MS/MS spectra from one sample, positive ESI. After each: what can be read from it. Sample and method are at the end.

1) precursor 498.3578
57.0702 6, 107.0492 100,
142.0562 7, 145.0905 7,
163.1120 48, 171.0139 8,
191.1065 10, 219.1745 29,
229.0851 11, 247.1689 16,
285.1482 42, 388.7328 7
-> Ion C31H48NO4+, likely [M+NH4]+ of C31H44O4; structure open. RT 533 s.
Assigned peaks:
- 57.0702 = C4H9+
- 107.0492 = C7H7O+
- 163.1120 = C11H15O+
- 191.1065 = C12H15O2+
- 219.1745 = C15H23O+
- 229.0851 = C14H13O3+
- 247.1689 = C16H23O2+
- 285.1482 = C18H21O3+

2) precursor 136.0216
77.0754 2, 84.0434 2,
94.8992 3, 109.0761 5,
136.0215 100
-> Ion formula probably C7H6NS+. RT 562 s.

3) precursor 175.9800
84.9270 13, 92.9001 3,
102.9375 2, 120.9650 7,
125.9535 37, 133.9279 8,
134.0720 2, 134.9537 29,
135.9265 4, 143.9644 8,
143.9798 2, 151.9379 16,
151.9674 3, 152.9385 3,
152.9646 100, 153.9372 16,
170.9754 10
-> Likely inorganic or metal-containing ion. RT 717 s.

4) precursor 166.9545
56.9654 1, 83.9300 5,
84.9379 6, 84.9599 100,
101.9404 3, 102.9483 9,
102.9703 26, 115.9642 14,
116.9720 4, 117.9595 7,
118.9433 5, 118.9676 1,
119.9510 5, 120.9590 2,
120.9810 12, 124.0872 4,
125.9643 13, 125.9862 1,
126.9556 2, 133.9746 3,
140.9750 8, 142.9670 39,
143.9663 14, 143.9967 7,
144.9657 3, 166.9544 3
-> Likely inorganic or metal-containing ion. RT 725 s.

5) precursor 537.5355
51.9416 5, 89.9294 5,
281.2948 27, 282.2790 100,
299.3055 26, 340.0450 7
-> Likely N-[2-(hexadecanoylamino)ethyl]hexadecanamide, CCCCCCCCCCCCCCCC(=O)NCCNC(=O)CCCCCCCCCCCCCCC or a close isomer (C34H68N2O2, [M+H]+). RT 674 s.
Structure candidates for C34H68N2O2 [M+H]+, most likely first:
- N-[2-(hexadecanoylamino)ethyl]hexadecanamide, CCCCCCCCCCCCCCCC(=O)NCCNC(=O)CCCCCCCCCCCCCCC 0.72
- 2-hexyl-N-[2-(2-hexyldecanoylamino)ethyl]decanamide, CCCCCCCCC(CCCCCC)C(=O)NCCNC(=O)C(CCCCCC)CCCCCCCC 0.04
- something else 0.24
Assigned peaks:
- 281.2948 = C18H37N2+
- 282.2790 = C18H36NO+
- 299.3055 = C18H39N2O+

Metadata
MS platform: Q Exactive
Run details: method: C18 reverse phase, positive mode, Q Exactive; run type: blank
Data set: ONR Primary - plasma
MassIVE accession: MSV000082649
